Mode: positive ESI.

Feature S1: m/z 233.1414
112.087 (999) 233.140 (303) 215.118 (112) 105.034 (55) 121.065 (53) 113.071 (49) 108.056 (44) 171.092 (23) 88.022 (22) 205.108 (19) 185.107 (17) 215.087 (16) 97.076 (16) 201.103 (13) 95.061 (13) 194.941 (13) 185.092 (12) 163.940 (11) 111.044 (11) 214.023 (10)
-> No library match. Formula: undetermined. Low-mass fragments fit 112.087 C5H10N3+. Observed at 1.2 min.

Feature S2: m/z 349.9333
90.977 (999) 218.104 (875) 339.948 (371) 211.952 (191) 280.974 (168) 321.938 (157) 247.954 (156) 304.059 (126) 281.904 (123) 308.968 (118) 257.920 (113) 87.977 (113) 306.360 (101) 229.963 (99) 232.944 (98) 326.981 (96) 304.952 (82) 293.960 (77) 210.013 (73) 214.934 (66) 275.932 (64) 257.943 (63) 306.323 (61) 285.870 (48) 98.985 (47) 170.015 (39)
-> Likely inorganic or metal-containing ion. Observed at 1.3 min.

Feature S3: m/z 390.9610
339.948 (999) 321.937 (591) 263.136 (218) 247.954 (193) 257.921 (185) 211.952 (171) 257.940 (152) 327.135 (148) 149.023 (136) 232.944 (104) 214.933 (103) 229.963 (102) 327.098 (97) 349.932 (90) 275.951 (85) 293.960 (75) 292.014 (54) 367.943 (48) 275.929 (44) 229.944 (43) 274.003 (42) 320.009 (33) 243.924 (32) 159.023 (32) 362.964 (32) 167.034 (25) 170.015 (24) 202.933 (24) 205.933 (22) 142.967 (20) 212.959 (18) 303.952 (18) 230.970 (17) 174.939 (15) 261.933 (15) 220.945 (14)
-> Likely inorganic or metal-containing ion. Observed at 1.3 min.

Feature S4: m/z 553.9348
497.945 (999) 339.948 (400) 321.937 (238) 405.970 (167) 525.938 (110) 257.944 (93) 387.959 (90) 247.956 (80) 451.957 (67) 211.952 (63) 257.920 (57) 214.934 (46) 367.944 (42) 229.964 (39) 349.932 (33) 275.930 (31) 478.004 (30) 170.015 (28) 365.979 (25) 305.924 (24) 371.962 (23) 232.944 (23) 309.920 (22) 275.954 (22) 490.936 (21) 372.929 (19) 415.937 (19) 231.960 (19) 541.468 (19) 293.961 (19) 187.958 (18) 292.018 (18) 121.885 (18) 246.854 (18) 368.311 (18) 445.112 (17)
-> Likely inorganic or metal-containing ion. Observed at 1.3 min.

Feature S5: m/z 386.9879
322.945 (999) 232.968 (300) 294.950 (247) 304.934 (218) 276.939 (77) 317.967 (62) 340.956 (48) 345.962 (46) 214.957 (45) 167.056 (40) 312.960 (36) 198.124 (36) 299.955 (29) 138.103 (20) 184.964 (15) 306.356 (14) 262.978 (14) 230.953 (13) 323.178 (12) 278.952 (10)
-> Likely inorganic or metal-containing ion. Observed at 1.3 min.

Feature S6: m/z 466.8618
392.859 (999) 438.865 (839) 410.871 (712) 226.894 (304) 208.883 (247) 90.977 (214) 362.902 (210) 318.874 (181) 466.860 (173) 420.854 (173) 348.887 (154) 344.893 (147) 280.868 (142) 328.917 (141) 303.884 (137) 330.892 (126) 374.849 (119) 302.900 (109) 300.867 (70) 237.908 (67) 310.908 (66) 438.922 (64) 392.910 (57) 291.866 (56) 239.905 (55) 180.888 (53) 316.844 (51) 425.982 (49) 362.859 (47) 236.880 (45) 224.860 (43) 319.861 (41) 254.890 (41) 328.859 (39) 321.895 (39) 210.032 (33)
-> Likely inorganic or metal-containing ion. Observed at 1.3 min.

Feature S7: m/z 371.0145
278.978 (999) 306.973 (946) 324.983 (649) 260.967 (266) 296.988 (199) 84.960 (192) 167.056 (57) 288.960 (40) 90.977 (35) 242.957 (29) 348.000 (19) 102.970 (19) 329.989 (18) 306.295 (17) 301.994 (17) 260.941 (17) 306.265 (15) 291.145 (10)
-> Likely inorganic or metal-containing ion. Observed at 1.3 min.

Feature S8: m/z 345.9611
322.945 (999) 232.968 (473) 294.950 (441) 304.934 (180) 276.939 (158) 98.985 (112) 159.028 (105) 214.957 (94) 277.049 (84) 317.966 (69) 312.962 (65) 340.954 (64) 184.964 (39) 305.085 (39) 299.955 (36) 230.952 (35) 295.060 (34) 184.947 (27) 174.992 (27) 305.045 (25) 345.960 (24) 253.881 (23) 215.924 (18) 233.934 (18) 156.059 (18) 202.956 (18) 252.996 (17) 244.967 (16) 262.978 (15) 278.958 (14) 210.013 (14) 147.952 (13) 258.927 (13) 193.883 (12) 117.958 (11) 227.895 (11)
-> Likely inorganic or metal-containing ion. Observed at 1.3 min.

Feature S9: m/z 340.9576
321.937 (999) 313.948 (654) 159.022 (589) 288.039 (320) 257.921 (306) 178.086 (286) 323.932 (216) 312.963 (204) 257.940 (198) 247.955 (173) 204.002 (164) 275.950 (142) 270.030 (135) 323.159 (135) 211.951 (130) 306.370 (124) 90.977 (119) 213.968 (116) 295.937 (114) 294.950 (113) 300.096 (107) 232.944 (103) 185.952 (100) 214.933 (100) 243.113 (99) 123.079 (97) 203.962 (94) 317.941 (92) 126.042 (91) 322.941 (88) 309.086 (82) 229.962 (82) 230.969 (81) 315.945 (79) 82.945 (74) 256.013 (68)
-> Likely inorganic or metal-containing ion. Observed at 1.4 min.

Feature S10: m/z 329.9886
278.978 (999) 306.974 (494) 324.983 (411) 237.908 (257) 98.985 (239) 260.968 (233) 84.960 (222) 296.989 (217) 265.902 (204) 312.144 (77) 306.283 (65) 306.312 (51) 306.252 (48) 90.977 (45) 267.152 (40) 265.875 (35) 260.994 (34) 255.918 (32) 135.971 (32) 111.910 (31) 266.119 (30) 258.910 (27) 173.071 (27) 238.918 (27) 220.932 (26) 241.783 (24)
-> Likely inorganic or metal-containing ion. Observed at 1.4 min.

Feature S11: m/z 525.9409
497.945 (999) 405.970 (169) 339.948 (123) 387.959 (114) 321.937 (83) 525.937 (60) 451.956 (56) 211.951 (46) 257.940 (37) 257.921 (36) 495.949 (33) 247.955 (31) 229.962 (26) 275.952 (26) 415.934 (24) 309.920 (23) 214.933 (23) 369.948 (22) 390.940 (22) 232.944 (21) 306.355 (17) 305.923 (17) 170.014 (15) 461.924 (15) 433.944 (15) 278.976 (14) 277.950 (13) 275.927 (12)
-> Likely inorganic or metal-containing ion. Observed at 1.4 min.

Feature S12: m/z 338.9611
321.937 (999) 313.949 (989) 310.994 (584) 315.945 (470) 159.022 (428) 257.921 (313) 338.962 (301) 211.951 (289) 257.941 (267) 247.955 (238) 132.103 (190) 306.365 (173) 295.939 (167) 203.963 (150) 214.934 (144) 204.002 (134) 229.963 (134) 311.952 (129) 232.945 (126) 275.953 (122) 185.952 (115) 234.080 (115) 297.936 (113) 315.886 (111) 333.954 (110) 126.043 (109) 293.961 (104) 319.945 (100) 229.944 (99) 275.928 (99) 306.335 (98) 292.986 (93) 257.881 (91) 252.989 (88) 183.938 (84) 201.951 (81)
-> Likely inorganic or metal-containing ion. Observed at 1.4 min.

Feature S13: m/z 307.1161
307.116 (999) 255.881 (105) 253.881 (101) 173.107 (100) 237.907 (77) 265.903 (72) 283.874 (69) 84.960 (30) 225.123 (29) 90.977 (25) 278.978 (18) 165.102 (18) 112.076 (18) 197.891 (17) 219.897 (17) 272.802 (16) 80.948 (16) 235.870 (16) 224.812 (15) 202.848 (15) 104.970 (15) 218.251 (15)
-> Ion formula C15H16N4NaO2+; adduct and structure open. Another ion of the same compound would help confirm this. Observed at 1.4 min.

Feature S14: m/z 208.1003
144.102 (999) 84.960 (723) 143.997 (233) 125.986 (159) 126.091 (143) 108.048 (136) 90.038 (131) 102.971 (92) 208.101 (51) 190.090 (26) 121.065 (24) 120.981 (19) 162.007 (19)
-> Ion C8H18NO3S+, likely [M+H]+ of C8H17NO3S; structure open. Observed at 1.4 min.
Assigned peaks: 90.038: C3H8NS+; 108.048: C3H10NOS+; 126.091: C7H12NO+ (loss of CH6O2S); 144.102: C7H14NO2+ (loss of CH4OS); 208.101: C8H18NO3S+ precursor

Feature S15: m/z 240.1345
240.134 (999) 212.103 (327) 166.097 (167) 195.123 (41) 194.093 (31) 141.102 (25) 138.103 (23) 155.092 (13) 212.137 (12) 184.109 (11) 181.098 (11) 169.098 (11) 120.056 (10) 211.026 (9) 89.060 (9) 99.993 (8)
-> [M+H]+ of C11H17N3O3, probably emorfazone, CCOc1c(N2CCOCC2)cnn(C)c1=O. Observed at 1.4 min.
Assigned peaks: 138.103: C7H12N3+; 141.102: C7H13N2O+ (loss of C4H5NO2); 166.097: C8H12N3O+ (loss of C3H6O2); 194.093: C9H12N3O2+ (loss of C2H6O); 212.103: C9H14N3O3+ (loss of C2H4); 240.134: C11H18N3O3+ precursor
Ranked candidates for C11H17N3O3 [M+H]+: emorfazone, CCOc1c(N2CCOCC2)cnn(C)c1=O, p=0.70; something else, p=0.30

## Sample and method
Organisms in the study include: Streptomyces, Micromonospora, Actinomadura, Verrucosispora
MS platform: Q Exactive
Run details: extract: ethyl acetate; strain: PTE-061; time: 7 days; material: bacterial culture crude extract; medium: medium A1; method: Q Exactive, C18, positive mode
Title: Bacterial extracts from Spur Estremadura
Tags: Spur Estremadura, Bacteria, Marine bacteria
